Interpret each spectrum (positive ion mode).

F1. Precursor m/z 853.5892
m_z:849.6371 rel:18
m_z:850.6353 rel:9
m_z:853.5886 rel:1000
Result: Best ion formula, uncertain: C42H86NaO15+. This ion alone may not settle the call. It comes off at 7.0 min.

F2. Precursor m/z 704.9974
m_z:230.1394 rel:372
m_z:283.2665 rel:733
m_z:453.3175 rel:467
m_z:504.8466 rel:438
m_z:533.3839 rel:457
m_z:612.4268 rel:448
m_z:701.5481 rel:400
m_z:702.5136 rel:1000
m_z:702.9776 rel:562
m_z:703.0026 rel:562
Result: Unassigned. It comes off at 9.5 min.

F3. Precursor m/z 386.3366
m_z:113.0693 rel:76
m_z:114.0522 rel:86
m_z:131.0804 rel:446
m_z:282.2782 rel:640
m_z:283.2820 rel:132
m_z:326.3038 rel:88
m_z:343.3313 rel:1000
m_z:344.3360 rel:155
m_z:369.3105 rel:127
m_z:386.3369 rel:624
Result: Losses from the precursor: NH3 to 369.3105, HNCO to 343.3313. It comes off at 6.2 min.
